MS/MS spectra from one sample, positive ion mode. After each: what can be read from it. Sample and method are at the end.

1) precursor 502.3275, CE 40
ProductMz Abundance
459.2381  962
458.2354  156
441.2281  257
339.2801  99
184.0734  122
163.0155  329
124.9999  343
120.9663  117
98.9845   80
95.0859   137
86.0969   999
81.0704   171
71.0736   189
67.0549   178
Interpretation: Tentative composition C26H49NO6P+. Likely class: Glycerophospholipids. The spectrum may be mixed. Retention 539 s.
Peak formulas, by exact mass: 67.0549 = C5H7+; 81.0704 = C6H9+; 86.0969 = C5H12N+; 95.0859 = C7H11+; 98.9845 = H4O4P+; 124.9999 = C2H6O4P+; 163.0155 = C5H8O4P+; 184.0734 = C5H15NO4P+

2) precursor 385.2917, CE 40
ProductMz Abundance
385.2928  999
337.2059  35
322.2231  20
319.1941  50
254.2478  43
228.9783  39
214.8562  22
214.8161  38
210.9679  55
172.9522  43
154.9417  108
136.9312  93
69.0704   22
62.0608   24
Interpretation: Fragments with one fitting formula: 69.0704 C5H9+, 62.0608 C2H8NO+. The spectrum may be mixed. Retention 539 s.

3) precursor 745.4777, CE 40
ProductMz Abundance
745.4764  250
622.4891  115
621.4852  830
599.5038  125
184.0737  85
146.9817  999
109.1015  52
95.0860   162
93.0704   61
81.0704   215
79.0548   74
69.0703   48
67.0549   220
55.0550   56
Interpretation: Ranked ion formulas (unconfirmed): C41H71NaO8P+, score 0.12. Fragments with one fitting formula: 109.1015 C8H13+, 95.0860 C7H11+, 93.0704 C7H9+, 81.0704 C6H9+, 79.0548 C6H7+, 67.0549 C5H7+, 55.0550 C4H7+. Retention 539 s.

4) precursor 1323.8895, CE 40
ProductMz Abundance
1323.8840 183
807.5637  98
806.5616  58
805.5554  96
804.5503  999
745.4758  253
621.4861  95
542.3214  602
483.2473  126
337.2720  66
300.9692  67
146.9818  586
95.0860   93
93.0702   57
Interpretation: Fragments with one fitting formula: 95.0860 C7H11+, 93.0702 C7H9+. Retention 539 s.

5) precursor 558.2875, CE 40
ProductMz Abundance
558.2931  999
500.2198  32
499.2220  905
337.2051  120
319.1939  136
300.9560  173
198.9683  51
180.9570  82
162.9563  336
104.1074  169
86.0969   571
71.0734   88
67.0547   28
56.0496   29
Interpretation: Fragments with one fitting formula: 104.1074 C5H14NO+, 86.0969 C5H12N+. Retention 539 s.

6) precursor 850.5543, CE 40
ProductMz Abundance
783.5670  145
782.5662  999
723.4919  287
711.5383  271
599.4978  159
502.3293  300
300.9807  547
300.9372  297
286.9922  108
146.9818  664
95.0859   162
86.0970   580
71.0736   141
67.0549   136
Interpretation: Fragments with one fitting formula: 95.0859 C7H11+, 86.0970 C5H12N+, 67.0549 C5H7+. Retention 540 s.

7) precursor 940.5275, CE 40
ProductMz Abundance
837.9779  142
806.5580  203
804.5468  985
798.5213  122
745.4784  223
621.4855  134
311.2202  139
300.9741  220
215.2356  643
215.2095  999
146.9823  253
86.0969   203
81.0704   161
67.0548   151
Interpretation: Fragments with one fitting formula: 86.0969 C5H12N+, 81.0704 C6H9+, 67.0548 C5H7+. Retention 540 s.

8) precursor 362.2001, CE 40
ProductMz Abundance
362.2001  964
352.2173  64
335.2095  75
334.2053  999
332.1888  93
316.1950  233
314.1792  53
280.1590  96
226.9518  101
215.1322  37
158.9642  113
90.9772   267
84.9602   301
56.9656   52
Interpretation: Probably not a sample metabolite as such: calcium adduct ion, CaC16H35N2O2Cl+. Retention 541 s.

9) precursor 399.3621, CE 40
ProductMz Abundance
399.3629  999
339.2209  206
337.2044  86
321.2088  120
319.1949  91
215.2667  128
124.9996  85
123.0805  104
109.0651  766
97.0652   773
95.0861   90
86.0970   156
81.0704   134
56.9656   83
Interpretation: Fragments with one fitting formula: 109.0651 C7H9O+, 97.0652 C6H9O+, 95.0861 C7H11+, 86.0970 C5H12N+, 81.0704 C6H9+. Retention 541 s.

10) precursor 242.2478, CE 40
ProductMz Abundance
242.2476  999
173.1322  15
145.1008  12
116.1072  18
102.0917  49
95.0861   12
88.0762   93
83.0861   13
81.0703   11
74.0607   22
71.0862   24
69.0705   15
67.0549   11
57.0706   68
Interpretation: [M+H]+ of C15H31NO; a weak lead is Pentadecanamide, CCCCCCCCCCCCCCC(N)=O or something close to it. Likely class: Fatty Acyls. Retention 542 s.
Candidates for C15H31NO [M+H]+, with the chance of each: Pentadecanamide, CCCCCCCCCCCCCCC(N)=O (0.29); other (0.71)
Peak formulas, by exact mass: 57.0706 = C4H9+; 67.0549 = C5H7+; 69.0705 = C5H9+; 71.0862 = C5H11+; 74.0607 = C3H8NO+; 81.0703 = C6H9+; 83.0861 = C6H11+; 88.0762 = C4H10NO+; 95.0861 = C7H11+; 102.0917 = C5H12NO+; 116.1072 = C6H14NO+; 242.2476 = C15H32NO+ precursor

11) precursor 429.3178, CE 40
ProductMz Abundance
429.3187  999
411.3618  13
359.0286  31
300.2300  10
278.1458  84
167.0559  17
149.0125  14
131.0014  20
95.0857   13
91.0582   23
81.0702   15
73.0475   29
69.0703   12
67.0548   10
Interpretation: Likely siloxane background ion. Retention 542 s.

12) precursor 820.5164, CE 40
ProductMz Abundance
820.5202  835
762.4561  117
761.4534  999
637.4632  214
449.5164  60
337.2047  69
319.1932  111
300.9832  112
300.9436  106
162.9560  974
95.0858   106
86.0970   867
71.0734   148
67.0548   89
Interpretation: Fragments with one fitting formula: 95.0858 C7H11+, 86.0970 C5H12N+, 67.0548 C5H7+. Retention 542 s.

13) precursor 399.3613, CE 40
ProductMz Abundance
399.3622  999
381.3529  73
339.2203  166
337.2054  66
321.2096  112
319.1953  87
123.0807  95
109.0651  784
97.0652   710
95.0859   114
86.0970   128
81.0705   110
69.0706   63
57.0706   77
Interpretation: Fragments with one fitting formula: 123.0807 C8H11O+, 109.0651 C7H9O+, 97.0652 C6H9O+, 95.0859 C7H11+, 86.0970 C5H12N+, 81.0705 C6H9+, 69.0706 C5H9+, 57.0706 C4H9+. Retention 542 s.

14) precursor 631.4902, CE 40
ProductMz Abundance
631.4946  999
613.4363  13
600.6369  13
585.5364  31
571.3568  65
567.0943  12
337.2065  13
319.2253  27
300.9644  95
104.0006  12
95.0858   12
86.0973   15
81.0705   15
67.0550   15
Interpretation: Fragments with one fitting formula: 95.0858 C7H11+, 86.0973 C5H12N+, 81.0705 C6H9+, 67.0550 C5H7+. Retention 542 s.

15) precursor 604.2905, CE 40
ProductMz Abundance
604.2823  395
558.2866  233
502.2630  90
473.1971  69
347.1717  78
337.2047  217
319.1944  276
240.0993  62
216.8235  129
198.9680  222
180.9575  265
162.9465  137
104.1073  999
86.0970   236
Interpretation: Ranked ion formulas (unconfirmed): C27H48N3O8P2+, score 0.09. Losses from the precursor: CH2O2 to 558.2866. Fragments with one fitting formula: 104.1073 C5H14NO+, 86.0970 C5H12N+. Retention 542 s.

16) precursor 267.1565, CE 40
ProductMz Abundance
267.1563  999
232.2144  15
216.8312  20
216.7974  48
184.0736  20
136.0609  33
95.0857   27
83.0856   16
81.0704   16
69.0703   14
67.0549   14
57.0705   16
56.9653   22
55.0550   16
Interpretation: Fragments with one fitting formula: 95.0857 C7H11+, 83.0856 C6H11+, 81.0704 C6H9+, 69.0703 C5H9+, 67.0549 C5H7+, 57.0705 C4H9+, 55.0550 C4H7+. Retention 543 s.

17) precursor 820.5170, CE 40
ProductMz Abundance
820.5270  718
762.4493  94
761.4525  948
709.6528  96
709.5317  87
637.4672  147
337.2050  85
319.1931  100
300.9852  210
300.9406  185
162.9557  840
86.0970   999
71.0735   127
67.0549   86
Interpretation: Fragments with one fitting formula: 86.0970 C5H12N+, 67.0549 C5H7+. Retention 543 s.

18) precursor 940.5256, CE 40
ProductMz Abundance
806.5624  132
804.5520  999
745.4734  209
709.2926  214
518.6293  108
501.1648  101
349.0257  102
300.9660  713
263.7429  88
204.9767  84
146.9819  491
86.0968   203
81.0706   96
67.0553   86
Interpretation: Fragments with one fitting formula: 86.0968 C5H12N+, 81.0706 C6H9+. Retention 543 s.

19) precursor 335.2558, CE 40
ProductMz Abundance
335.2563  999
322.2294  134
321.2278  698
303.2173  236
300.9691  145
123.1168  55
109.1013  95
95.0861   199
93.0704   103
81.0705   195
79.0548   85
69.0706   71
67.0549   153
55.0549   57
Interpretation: The ion is C19H36NaO3+. This ion alone may not settle the call. Retention 543 s.

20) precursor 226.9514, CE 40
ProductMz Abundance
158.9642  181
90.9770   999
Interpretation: Probably not a sample metabolite as such: salt cluster ion, C3HO4F3Na3+. Retention 543 s.

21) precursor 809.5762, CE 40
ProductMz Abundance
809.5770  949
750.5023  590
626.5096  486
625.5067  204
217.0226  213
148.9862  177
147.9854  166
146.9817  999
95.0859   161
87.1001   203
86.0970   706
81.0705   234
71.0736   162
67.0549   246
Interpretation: Fragments with one fitting formula: 95.0859 C7H11+, 86.0970 C5H12N+, 81.0705 C6H9+, 67.0549 C5H7+. Retention 544 s.

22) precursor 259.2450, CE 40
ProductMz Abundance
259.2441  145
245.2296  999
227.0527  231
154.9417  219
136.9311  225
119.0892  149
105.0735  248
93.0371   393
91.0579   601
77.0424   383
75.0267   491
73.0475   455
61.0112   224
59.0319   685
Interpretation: Unassigned. Retention 544 s.

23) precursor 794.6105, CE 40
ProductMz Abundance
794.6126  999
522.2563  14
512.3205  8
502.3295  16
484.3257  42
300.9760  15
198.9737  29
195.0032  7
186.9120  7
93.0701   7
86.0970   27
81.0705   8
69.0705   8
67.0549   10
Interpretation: Tentative composition C44H85NNaO9+. This ion alone may not settle the call. Retention 545 s.
Peak formulas, by exact mass: 67.0549 = C5H7+; 69.0705 = C5H9+; 81.0705 = C6H9+; 86.0970 = C5H12N+; 93.0701 = C7H9+; 484.3257 = C24H47NNaO7+; 512.3205 = C25H47NNaO8+; 794.6126 = C44H85NNaO9+ precursor

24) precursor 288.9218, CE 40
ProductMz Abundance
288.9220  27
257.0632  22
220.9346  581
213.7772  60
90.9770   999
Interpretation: Likely inorganic or metal-containing ion. Retention 545 s.

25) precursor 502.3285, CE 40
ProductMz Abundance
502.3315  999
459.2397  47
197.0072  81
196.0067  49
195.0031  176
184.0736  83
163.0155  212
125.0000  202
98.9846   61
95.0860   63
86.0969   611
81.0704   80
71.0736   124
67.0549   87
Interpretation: Ion C26H49NO6P+, likely [M+H]+ of C26H48NO6P; structure open. Likely class: Glycerophospholipids. Retention 545 s.
Peak formulas, by exact mass: 67.0549 = C5H7+; 81.0704 = C6H9+; 86.0969 = C5H12N+; 95.0860 = C7H11+; 98.9846 = H4O4P+; 125.0000 = C2H6O4P+; 163.0155 = C5H8O4P+; 184.0736 = C5H15NO4P+; 502.3315 = C26H49NO6P+ precursor

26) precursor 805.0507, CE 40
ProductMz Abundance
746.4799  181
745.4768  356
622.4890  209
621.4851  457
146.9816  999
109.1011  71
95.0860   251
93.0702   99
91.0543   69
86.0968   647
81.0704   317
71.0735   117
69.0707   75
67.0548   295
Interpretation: Fragments with one fitting formula: 109.1011 C8H13+, 95.0860 C7H11+, 93.0702 C7H9+, 91.0543 C7H7+, 86.0968 C5H12N+, 81.0704 C6H9+, 69.0707 C5H9+, 67.0548 C5H7+. The spectrum may be mixed. Retention 545 s.

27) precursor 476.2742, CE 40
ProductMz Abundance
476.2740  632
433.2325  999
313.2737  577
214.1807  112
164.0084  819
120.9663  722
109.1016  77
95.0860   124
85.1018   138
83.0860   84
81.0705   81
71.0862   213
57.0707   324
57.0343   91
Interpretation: Ion C21H44NNaO7P+, likely [M+Na]+ of C21H44NO7P; structure open. Likely class: Glycerophospholipids. Retention 546 s.
Peak formulas, by exact mass: 57.0343 = C3H5O+; 57.0707 = C4H9+; 71.0862 = C5H11+; 81.0705 = C6H9+; 83.0860 = C6H11+; 85.1018 = C6H13+; 95.0860 = C7H11+; 109.1016 = C8H13+; 164.0084 = C2H8NNaO4P+; 214.1807 = C12H24NO2+; 313.2737 = C19H37O3+; 433.2325 = C19H39NaO7P+; 476.2740 = C21H44NNaO7P+ precursor

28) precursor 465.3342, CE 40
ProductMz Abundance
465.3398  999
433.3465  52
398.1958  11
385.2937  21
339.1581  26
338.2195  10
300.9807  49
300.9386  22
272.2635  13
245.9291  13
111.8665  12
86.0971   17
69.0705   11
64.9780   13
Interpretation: Fragments with one fitting formula: 86.0971 C5H12N+, 69.0705 C5H9+. Retention 546 s.

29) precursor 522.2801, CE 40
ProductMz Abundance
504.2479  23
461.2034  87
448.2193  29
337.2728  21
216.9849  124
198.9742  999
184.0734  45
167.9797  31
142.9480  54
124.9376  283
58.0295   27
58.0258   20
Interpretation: The ion is C22H46NNaO9P+. This ion alone may not settle the call. The spectrum may be mixed. Retention 546 s.

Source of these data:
Organism or sample type: Triticum aestivum
Acquired on: Thermo Q Exactive HF-X Orbitrap
Material: grain
Strain: Zhoumai 22
Extract: 80% methanol
Method: positive polarity, C18
Sample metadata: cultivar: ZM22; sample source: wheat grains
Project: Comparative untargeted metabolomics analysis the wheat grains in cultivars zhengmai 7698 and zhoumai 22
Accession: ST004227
